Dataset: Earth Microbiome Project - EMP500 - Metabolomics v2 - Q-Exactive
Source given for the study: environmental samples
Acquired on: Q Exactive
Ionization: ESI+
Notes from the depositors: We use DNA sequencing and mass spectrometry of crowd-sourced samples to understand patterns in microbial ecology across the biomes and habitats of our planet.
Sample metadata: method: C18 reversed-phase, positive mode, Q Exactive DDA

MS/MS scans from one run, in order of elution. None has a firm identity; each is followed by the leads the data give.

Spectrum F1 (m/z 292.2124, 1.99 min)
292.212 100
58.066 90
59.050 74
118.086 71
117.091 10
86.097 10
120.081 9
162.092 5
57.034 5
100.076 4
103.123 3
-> Ion formula probably C14H30NO5+. Confidence 0.87.
Peak assignments: 292.212: precursor; 120.081: C8H10N+ (C6H20O5 lost); 118.086: C5H12NO2+ (C9H18O3 lost); 117.091: C6H13O2+ (C8H17NO3 lost); 100.076: C5H10NO+ (C9H20O4 lost); 86.097: C5H12N+; 59.050: C3H7O+; 58.066: C3H8N+; 57.034: C3H5O+

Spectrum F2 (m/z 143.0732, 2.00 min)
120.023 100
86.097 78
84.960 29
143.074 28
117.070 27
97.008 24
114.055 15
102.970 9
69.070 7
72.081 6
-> No confident formula. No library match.

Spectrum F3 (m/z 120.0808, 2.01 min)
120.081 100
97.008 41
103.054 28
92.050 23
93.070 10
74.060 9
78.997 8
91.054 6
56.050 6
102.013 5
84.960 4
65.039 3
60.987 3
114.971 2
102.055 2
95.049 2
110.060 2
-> The ion is C8H10N+. Confidence 1.00.
Peak assignments: 120.081: precursor; 103.054: C8H7+ (NH3 lost); 93.070: C7H9+ (HCN lost); 92.050: C6H6N+ (C2H4 lost); 91.054: C7H7+ (CH3N lost); 65.039: C5H5+ (C3H5N lost); 56.050: C3H6N+ (C5H4 lost)

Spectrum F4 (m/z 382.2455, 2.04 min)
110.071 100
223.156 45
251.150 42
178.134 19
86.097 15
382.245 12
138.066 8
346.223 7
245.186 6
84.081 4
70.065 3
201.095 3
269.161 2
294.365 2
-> [M+H]+ of C18H31N5O4; a weak lead is CCC(C)C(NC(=O)C(NC(=O)C(N)Cc1cnc[nH]1)C(C)CC)C(=O)O or something close to it. Class: Polypeptides. Confidence 0.52.
Structure candidates for C18H31N5O4 [M+H]+, most likely first: CC(C)CC(NC(=O)C(CC(C)C)NC(=O)C(N)Cc1cnc[nH]1)C(=O)O (0.16); CCC(C)C(NC(=O)C(CC(C)C)NC(=O)C(N)Cc1cnc[nH]1)C(=O)O (0.08); CCC(C)C(NC(=O)C(NC(=O)C(N)Cc1cnc[nH]1)C(C)CC)C(=O)O (0.08); CCC(C)C(NC(=O)C(N)Cc1cnc[nH]1)C(=O)NC(CC(C)C)C(=O)O (0.06); not listed (0.62)
Peak assignments: 382.245: precursor; 346.223: C18H28N5O2+ (2 H2O lost); 251.150: C12H19N4O2+ (C6H13NO2 lost); 245.186: C12H25N2O3+ (C6H7N3O lost); 223.156: C11H19N4O+ (C7H13NO3 lost); 178.134: C10H16N3+; 138.066: C6H8N3O+; 110.071: C5H8N3+; 86.097: C5H12N+

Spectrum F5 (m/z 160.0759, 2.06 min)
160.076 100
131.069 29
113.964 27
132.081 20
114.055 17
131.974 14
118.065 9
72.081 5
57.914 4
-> The ion is C10H10NO+.

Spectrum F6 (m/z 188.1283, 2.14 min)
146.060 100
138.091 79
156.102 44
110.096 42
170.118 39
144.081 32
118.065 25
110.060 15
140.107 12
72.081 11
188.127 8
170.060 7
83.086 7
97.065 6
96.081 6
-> Ion C9H18NO3+, likely [M+H]+ of C9H17NO3; structure open. Confidence 0.73.
Peak assignments: 188.127: precursor; 170.118: C9H16NO2+ (H2O lost); 156.102: C8H14NO2+ (CH4O lost); 140.107: C8H14NO+ (CH4O2 lost); 138.091: C8H12NO+ (CH6O2 lost); 118.065: C8H8N+ (CH10O3 lost); 110.096: C7H12N+ (C2H6O3 lost); 110.060: C6H8NO+ (C3H10O2 lost); 97.065: C6H9O+ (C3H9NO2 lost); 96.081: C6H10N+ (C3H8O3 lost); 83.086: C6H11+ (C3H7NO3 lost); 72.081: C4H10N+ (C5H8O3 lost)

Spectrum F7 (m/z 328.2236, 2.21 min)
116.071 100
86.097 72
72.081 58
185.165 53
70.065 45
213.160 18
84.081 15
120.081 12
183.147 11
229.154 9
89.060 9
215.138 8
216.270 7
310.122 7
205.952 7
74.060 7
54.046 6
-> [M+H]+ of C16H29N3O4; a weak lead is Leu-Val-Pro, CC(C)CC(N)C(=O)NC(C(=O)N1CCCC1C(=O)O)C(C)C or something close to it. Class: Carboxylic acids and derivatives. Confidence 0.52.
Structure candidates for C16H29N3O4 [M+H]+, most likely first: Ile-Val-Pro, CCC(C)C(N)C(=O)NC(C(=O)N1CCCC1C(=O)O)C(C)C (0.10); Val-Ile-Pro, CCC(C)C(NC(=O)C(N)C(C)C)C(=O)N1CCCC1C(=O)O (0.08); Leu-Val-Pro, CC(C)CC(N)C(=O)NC(C(=O)N1CCCC1C(=O)O)C(C)C (0.06); Val-Leu-Pro, CC(C)CC(NC(=O)C(N)C(C)C)C(=O)N1CCCC1C(=O)O (0.04); not listed (0.72)
Peak assignments: 229.154: C11H21N2O3+ (C5H9NO lost); 213.160: C11H21N2O2+ (C5H9NO2 lost); 185.165: C10H21N2O+ (C6H9NO3 lost); 120.081: C8H10N+; 116.071: C5H10NO2+; 86.097: C5H12N+; 84.081: C5H10N+; 74.060: C3H8NO+; 72.081: C4H10N+; 70.065: C4H8N+

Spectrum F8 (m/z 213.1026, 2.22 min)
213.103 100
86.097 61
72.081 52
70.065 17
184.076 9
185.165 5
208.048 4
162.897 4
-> Ion formula probably C13H13N2O+. This ion alone may not settle the call.

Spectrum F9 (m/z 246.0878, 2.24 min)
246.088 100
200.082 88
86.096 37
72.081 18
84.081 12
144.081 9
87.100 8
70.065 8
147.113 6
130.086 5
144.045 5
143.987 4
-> Losses from the precursor: CH2O2 to 200.082. Tentative formulas, best first: C12H12N3O3+ 0.73. If right, neutral C12H11N3O3, [M+H]+. Assuming C12H12N3O3+: fragments: 200.082 C11H10N3O+, 144.081 C10H10N+, 144.045 C9H6NO+, 70.065 C4H8N+. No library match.

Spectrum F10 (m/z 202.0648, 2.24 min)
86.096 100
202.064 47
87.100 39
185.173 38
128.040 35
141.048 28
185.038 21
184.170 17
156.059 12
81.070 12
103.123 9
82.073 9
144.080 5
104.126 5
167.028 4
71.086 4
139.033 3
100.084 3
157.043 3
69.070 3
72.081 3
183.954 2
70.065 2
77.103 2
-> Ion C7H12N3O2S+, likely [M+H]+ of C7H11N3O2S; structure open. Class: Carboxylic acids and derivatives. This scan alone may not settle the call. Confidence 0.83.
Structure candidates for C7H11N3O2S [M+H]+, most likely first: Ovothiol A, Cn1cnc(S)c1CC(N)C(=O)O (0.43); Cn1cnc(CC(N)C(=O)O)c1S (0.07); Cn1c(CC(N)C(=O)O)c[nH]c1=S (0.04); not listed (0.46)
Peak assignments: 202.064: precursor; 185.038: C7H9N2O2S+ (NH3 lost); 156.059: C6H10N3S+ (CH2O2 lost); 141.048: C6H9N2S+ (CH3NO2 lost); 86.096: C5H12N+ (C2N2O2S lost); 81.070: C6H9+ (CH3N3O2S lost)

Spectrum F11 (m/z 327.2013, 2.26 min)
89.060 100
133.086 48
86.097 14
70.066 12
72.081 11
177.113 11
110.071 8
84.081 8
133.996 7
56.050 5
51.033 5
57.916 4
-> Low-mass fragments fit 133.086 C6H13O3+, 110.071 C5H8N3+, 89.060 C4H9O2+, 86.097 C5H12N+, 84.081 C5H10N+, 72.081 C4H10N+, 70.066 C4H8N+. Possible markers: 133.086 (polyethylene glycol unit), 89.060 (polyethylene glycol unit). No confident formula. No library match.

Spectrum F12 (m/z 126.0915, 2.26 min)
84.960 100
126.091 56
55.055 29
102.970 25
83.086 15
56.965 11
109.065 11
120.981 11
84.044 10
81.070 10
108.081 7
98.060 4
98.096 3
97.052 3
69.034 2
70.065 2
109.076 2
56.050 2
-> The ion is C7H12NO+. Much of the strong signal is not assigned to this ion.

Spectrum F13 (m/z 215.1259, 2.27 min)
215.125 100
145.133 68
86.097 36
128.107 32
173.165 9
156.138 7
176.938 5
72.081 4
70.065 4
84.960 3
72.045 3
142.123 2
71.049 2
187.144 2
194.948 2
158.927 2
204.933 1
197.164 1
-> Likely inorganic or metal-containing ion. This scan alone may not settle the call. Confidence 0.78.

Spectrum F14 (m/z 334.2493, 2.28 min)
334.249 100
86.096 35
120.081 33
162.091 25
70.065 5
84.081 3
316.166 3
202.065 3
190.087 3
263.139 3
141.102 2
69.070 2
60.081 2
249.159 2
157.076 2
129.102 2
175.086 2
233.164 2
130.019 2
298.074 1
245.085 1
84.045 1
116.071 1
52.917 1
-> Ion formula probably C19H32N3O2+. This ion alone may not settle the call. Confidence 0.60.
Peak assignments: 334.249: precursor; 249.159: C14H21N2O2+ (C5H11N lost); 233.164: C14H21N2O+ (C5H11NO lost); 190.087: C11H12NO2+ (C8H20N2 lost); 175.086: C10H11N2O+ (C9H21NO lost); 162.091: C10H12NO+ (C9H20N2O lost); 157.076: C10H9N2+ (C9H23NO2 lost); 141.102: C7H13N2O+ (C12H19NO lost); 129.102: C6H13N2O+; 120.081: C8H10N+; 86.096: C5H12N+; 84.081: C5H10N+; 84.045: C4H6NO+; 70.065: C4H8N+; 69.070: C5H9+; 60.081: C3H10N+

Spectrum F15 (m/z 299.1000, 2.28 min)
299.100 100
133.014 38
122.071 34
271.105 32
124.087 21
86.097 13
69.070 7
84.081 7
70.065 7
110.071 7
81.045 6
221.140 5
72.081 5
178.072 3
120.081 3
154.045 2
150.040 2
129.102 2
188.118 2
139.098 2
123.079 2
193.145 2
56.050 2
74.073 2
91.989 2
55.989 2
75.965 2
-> Ion formula probably C14H16N2NaO4+. This ion alone may not settle the call. Confidence 0.64.
Peak assignments: 299.100: precursor; 271.105: C13H16N2NaO3+ (CO lost); 133.014: C5H4NNaO2+•; 129.102: C6H13N2O+ (C8H3NaO3 lost); 120.081: C8H10N+ (C6H6NNaO4 lost); 86.097: C5H12N+; 84.081: C5H10N+; 81.045: C4H5N2+; 72.081: C4H10N+; 70.065: C4H8N+; 69.070: C5H9+; 56.050: C3H6N+

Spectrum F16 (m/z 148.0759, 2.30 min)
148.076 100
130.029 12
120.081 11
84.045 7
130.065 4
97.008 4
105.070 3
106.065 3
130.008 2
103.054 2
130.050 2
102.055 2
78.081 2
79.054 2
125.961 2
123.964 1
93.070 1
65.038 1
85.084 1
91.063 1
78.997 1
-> Ion C9H10NO+, likely [M+H]+ of C9H9NO; structure open. Confidence 0.75.
Peak assignments: 148.076: precursor; 130.065: C9H8N+ (H2O lost); 120.081: C8H10N+ (CO lost); 106.065: C7H8N+ (C2H2O lost); 105.070: C8H9+ (HNCO lost); 103.054: C8H7+ (CH3NO lost); 93.070: C7H9+ (C2HNO lost); 84.045: C4H6NO+ (C5H4 lost); 79.054: C6H7+ (C3H3NO lost); 65.038: C5H5+ (C4H5NO lost)
